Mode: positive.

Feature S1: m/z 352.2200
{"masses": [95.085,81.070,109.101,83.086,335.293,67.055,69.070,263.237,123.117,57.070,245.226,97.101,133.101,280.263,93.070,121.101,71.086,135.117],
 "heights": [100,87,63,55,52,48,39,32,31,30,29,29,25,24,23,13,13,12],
 "ion": ["C7H11+","C6H9+","C8H13+","C6H11+","","C5H7+","C5H9+","","C9H15+","C4H9+","","C7H13+","C10H13+","","C7H9+","C9H13+","C5H11+","C10H15+"]}
Call: Tentative composition C16H31N3NaO4+. This spectrum alone may not be enough to confirm it. Confidence 0.51. Elutes at 463 s.

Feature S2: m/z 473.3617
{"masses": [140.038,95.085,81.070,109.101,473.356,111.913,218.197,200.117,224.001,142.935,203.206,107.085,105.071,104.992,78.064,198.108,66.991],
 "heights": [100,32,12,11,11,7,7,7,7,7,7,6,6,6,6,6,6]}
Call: Ion formula C30H49O4+; adduct and structure open. This scan alone may not settle the call. Some main peaks are unassigned, so the spectrum may be mixed. Elutes at 423 s.

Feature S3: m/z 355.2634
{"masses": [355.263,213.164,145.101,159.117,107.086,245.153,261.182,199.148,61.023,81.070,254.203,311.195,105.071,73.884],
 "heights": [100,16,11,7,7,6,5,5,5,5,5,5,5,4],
 "ion": ["C24H35O2+ precursor","C16H21+ (loss of C8H14O2)","C11H13+","C12H15+ (loss of C12H20O2)","C8H11+","C16H21O2+ (loss of C8H14)","","C15H19+ (loss of C9H16O2)","","C6H9+","C19H26+•","","C8H9+",""]}
Call: Tentative composition C24H35O2+. Confidence 0.71. Elutes at 297 s.

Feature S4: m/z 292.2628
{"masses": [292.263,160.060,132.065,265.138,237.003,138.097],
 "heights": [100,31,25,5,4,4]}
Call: No formula scored well. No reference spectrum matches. Elutes at 340 s.

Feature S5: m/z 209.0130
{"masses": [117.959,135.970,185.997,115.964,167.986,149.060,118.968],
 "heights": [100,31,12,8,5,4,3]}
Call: Likely inorganic or metal-containing ion. Confidence 0.80. Elutes at 542 s.

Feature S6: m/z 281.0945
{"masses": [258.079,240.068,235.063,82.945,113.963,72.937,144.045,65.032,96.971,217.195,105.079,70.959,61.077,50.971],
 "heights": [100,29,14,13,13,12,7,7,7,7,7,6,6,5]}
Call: Likely iron adduct ion: FeC12H21N2O2+. Confidence 0.65. Elutes at 295 s.

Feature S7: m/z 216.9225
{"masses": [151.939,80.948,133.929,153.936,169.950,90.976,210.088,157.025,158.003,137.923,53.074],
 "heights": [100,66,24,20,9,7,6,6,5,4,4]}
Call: Likely inorganic or metal-containing ion. Confidence 0.80. Elutes at 461 s.

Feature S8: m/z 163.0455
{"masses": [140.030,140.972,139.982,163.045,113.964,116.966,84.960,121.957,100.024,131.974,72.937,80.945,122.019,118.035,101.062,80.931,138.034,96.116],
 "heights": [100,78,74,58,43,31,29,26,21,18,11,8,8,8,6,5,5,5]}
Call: Likely inorganic or metal-containing ion. This scan alone may not settle the call. Confidence 0.78. Elutes at 732 s.

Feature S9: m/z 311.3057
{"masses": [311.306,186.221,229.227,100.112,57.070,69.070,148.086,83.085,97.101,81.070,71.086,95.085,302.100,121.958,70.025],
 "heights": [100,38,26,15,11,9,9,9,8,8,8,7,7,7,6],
 "ion": ["C19H39N2O+ precursor","C12H28N+ (loss of C7H11NO)","C13H29N2O+ (loss of C6H10)","C6H14N+","C4H9+","C5H9+","","C6H11+","C7H13+","C6H9+","C5H11+","C7H11+","","",""]}
Call: [M+H]+ of C19H38N2O; probably 1-cyclohexyl-3-dodecylurea, CCCCCCCCCCCCNC(=O)NC1CCCCC1 or a near isomer. Class: Organic carbonic acids and derivatives. Confidence 0.76. Elutes at 463 s.
Candidates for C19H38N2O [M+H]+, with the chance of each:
76% 1-cyclohexyl-3-dodecylurea, CCCCCCCCCCCCNC(=O)NC1CCCCC1
24% none of these

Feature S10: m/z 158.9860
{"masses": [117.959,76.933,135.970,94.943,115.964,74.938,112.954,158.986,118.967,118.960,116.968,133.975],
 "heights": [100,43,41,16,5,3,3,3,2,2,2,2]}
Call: Likely inorganic or metal-containing ion. Confidence 0.80. Elutes at 713 s.

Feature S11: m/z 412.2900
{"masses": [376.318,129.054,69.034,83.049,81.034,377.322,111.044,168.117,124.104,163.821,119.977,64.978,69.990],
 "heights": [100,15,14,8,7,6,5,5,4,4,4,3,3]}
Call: Low-mass fragments fit 129.054 C6H9O3+, 111.044 C6H7O2+, 83.049 C5H7O+, 81.034 C5H5O+, 69.034 C4H5O+. No formula scored well. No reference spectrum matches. Elutes at 459 s.

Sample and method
Organism: Homo sapiens
Mass spectrometer: Q Exactive
Study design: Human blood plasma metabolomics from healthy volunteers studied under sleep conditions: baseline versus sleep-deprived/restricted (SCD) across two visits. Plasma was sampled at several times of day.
Extract: methanol-water (4:1)
Method: C18 positive mode Q Exactive
Clinical group: healthy baseline
Time: Visit1
Sampling clock time: 8:05
Material: blood plasma
Project: ONR Primary - Human-Plasma
Tags: GNPS, metabolomics, sleep, humans
Accession: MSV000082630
